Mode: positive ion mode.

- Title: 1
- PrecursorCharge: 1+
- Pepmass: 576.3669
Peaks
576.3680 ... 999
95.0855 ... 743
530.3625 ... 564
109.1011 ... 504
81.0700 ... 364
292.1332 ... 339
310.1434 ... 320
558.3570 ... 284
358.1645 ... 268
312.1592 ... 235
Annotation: Tentative formulas, best first: C36H50NO5+, score 0.83. If C36H50NO5+: fragment formulas: 558.3570 C36H48NO4+, 530.3625 C35H48NO3+, 358.1645 C20H24NO5+, 312.1592 C19H22NO3+, 310.1434 C19H20NO3+, 292.1332 C19H18NO2+, 109.1011 C8H13+, 95.0855 C7H11+, 81.0700 C6H9+. Precursor loses H2O to 558.3570, CH2O2 to 530.3625. Elutes at 5.6 min.

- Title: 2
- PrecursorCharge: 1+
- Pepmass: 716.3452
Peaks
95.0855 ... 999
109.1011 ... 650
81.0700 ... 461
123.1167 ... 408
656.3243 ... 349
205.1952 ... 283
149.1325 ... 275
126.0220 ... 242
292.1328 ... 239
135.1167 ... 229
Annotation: Tentative formulas, best first: C38H54NO10S+, score 0.42. Precursor loses C2H4O2 to 656.3243. Low-mass fragments fit 149.1325 C11H17+, 109.1011 C8H13+, 95.0855 C7H11+, 81.0700 C6H9+. Elutes at 5.7 min.

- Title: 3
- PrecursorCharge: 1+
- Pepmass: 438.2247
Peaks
394.2349 ... 999 C23H33NNaO3+ loss of CO2
438.2252 ... 651 C24H33NNaO5+ (precursor)
228.1591 ... 118 C12H22NO3+
256.1906 ... 87 C14H26NO3+ loss of C10H7NaO2
126.0214 ... 30
343.2621 ... 24
109.1010 ... 21
Annotation: Tentative composition C24H33NNaO5+. Another ion of the same compound would help confirm this. Confidence 0.51. Elutes at 5.6 min.

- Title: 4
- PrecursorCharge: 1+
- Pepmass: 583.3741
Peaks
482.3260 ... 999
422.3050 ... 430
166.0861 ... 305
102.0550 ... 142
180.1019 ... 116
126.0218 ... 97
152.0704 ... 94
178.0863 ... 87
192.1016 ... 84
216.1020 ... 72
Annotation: Tentative formulas, best first: C34H51N2O6+, score 0.45. Low-mass fragments fit 152.0704 C8H10NO2+, 102.0550 C4H8NO2+. Elutes at 5.6 min.

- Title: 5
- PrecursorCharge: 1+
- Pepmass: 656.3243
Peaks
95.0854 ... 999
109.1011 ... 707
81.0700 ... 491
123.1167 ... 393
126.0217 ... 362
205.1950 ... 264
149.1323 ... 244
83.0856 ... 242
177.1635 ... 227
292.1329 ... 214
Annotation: Tentative formulas, best first: C36H50NO8S+, score 0.70. The first would be C36H49NO8S as [M+H]+. If C36H50NO8S+: fragment formulas: 292.1329 C19H18NO2+, 205.1950 C15H25+, 177.1635 C13H21+, 149.1323 C11H17+, 126.0217 C2H8NO3S+, 109.1011 C8H13+, 95.0854 C7H11+, 83.0856 C6H11+, 81.0700 C6H9+. Elutes at 5.6 min.

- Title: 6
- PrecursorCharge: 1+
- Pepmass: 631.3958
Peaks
452.3153 ... 999 C29H42NO3+ loss of C6H13NO5
512.3365 ... 708 C31H46NO5+ loss of C4H9NO3
102.0549 ... 379 C4H8NO2+
136.0617 ... 145
232.0969 ... 113 C13H14NO3+
186.0910 ... 95 C12H12NO+
56.0499 ... 94 C3H6N+
95.0854 ... 86 C7H11+
109.1014 ... 63 C8H13+
126.0218 ... 58
Annotation: Tentative composition C35H55N2O8+. Confidence 0.59. Elutes at 5.6 min.

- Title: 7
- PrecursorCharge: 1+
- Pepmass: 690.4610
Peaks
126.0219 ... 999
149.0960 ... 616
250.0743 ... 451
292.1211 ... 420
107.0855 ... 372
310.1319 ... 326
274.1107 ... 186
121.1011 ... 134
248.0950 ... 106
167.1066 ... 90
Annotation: Tentative formulas, best first: C36H68NO9S+, score 0.77. If C36H68NO9S+: assigned ions: 310.1319 C12H24NO6S+, 292.1211 C12H22NO5S+, 274.1107 C12H20NO4S+, 250.0743 C9H16NO5S+, 248.0950 C10H18NO4S+, 167.1066 C10H15O2+, 149.0960 C10H13O+, 107.0855 C8H11+. Elutes at 5.7 min.

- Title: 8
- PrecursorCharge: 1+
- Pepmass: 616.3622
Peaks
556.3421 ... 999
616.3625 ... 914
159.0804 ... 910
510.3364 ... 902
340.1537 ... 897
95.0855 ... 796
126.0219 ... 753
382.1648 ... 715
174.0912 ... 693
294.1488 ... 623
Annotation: Tentative formulas, best first: C38H50NO6+, score 0.49. Precursor loses C2H4O2 to 556.3421. Low-mass fragments fit 95.0855 C7H11+. Elutes at 5.7 min.

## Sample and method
Source given for the study: environmental samples
MS platform: Q Exactive
Study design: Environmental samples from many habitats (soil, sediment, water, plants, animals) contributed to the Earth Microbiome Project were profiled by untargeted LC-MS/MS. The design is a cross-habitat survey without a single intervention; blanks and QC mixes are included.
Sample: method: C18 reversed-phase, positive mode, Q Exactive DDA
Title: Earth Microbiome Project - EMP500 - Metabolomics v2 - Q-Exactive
